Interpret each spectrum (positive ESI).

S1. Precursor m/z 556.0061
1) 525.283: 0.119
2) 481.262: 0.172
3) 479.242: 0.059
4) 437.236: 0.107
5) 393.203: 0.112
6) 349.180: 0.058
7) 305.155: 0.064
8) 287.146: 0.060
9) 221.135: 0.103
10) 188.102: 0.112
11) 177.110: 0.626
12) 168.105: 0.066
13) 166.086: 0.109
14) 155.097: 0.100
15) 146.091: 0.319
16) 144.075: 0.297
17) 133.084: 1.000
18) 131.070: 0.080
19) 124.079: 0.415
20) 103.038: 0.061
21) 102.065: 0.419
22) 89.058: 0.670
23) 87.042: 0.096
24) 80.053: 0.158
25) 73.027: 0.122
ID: Low-mass fragments fit 103.038 C4H7O3+, 89.058 C4H9O2+, 73.027 C3H5O2+. Often a marker: 89.058 (polyethylene glycol unit); isomers are possible. No formula scored well. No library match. Elutes at 263 s.

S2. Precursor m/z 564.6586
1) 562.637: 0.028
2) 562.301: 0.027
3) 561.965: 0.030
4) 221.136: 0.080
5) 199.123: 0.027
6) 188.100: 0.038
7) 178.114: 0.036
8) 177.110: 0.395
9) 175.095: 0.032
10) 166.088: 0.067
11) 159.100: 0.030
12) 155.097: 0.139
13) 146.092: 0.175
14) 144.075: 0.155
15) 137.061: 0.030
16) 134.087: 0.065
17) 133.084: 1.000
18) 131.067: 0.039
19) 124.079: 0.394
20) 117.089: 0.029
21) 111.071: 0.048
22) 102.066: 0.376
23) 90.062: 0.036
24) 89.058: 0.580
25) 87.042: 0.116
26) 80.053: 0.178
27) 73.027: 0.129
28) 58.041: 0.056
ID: Low-mass fragments fit 89.058 C4H9O2+, 87.042 C4H7O2+, 73.027 C3H5O2+. Often a marker: 89.058 (polyethylene glycol unit); isomers are possible. No formula scored well. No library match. Elutes at 263 s.

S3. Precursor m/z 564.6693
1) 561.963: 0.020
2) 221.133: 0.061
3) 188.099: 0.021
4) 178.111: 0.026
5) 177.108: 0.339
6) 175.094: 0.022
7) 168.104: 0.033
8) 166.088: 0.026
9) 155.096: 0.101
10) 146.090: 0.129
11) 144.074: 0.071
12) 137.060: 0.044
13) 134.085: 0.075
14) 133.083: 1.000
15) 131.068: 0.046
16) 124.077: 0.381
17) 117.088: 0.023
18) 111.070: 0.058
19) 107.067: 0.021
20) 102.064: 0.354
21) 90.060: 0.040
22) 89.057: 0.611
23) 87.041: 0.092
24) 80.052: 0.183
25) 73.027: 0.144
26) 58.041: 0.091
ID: Low-mass fragments fit 144.074 C5H10N3O2+, 102.064 C3H8N3O+, 73.027 C3H5O2+. No formula scored well. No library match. Elutes at 264 s.

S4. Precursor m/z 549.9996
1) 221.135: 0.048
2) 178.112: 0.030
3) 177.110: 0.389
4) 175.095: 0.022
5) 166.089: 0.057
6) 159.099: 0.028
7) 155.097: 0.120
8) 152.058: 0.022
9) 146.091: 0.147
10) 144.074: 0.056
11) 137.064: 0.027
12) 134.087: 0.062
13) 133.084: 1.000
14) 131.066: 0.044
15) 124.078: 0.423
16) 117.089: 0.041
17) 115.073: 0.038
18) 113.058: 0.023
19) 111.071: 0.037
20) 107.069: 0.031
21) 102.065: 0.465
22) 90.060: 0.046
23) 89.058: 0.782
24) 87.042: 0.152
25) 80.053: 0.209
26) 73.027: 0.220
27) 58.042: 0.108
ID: Low-mass fragments fit 144.074 C5H10N3O2+, 89.058 C4H9O2+, 87.042 C4H7O2+, 73.027 C3H5O2+. Often a marker: 89.058 (polyethylene glycol unit); isomers are possible. No formula scored well. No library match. Elutes at 262 s.

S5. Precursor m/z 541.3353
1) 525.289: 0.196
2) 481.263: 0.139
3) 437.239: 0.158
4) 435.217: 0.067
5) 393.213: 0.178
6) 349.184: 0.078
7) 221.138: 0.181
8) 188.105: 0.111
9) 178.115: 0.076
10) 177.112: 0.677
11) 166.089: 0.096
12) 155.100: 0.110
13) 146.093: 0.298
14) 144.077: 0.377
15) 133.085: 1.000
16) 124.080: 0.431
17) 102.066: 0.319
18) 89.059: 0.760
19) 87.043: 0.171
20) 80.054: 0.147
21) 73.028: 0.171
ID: Low-mass fragments fit 89.059 C4H9O2+, 87.043 C4H7O2+, 73.028 C3H5O2+. Often a marker: 89.059 (polyethylene glycol unit); isomers are possible. No formula scored well. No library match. Elutes at 262 s.

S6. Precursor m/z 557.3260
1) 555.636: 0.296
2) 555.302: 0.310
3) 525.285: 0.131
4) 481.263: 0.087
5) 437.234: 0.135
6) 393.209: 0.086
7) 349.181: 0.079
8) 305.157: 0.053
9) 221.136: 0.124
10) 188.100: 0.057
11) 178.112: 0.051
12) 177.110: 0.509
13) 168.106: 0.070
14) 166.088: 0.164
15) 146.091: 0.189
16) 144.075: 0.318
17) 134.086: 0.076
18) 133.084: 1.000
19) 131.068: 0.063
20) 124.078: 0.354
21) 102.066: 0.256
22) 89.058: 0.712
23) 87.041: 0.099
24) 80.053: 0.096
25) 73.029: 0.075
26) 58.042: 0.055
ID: Low-mass fragments fit 89.058 C4H9O2+, 73.029 C3H5O2+. Often a marker: 89.058 (polyethylene glycol unit); isomers are possible. No formula scored well. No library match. Elutes at 263 s.

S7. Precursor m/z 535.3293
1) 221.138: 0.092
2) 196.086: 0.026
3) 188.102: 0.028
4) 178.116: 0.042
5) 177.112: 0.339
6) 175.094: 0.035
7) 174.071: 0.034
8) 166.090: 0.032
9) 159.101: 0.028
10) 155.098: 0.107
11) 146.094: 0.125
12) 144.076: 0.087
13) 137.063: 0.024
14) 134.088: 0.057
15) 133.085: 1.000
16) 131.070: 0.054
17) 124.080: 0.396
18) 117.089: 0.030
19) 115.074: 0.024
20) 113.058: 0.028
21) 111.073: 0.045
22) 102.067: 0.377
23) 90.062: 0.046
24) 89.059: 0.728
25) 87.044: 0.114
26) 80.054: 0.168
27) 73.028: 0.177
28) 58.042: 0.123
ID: Low-mass fragments fit 89.059 C4H9O2+, 87.044 C4H7O2+, 73.028 C3H5O2+. Often a marker: 89.059 (polyethylene glycol unit); isomers are possible. No formula scored well. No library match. Elutes at 261 s.

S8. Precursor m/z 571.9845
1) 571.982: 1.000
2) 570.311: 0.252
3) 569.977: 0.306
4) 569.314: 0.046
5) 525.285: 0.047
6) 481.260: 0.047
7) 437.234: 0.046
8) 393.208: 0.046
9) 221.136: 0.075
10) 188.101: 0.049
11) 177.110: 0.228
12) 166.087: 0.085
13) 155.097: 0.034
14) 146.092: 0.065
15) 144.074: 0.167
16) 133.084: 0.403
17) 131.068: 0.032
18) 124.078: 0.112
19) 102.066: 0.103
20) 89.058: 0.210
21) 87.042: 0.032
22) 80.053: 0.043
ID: Low-mass fragments fit 144.074 C5H10N3O2+, 89.058 C4H9O2+, 87.042 C4H7O2+. Often a marker: 89.058 (polyethylene glycol unit); isomers are possible. No formula scored well. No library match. Elutes at 263 s.

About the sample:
Source: Homo sapiens
Mass spectrometer: impact
Material: feces
Treatment: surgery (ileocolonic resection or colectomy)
Clinical group: ulcerative colitis
Data set: SEED Grants - IBD Fecal
Accession: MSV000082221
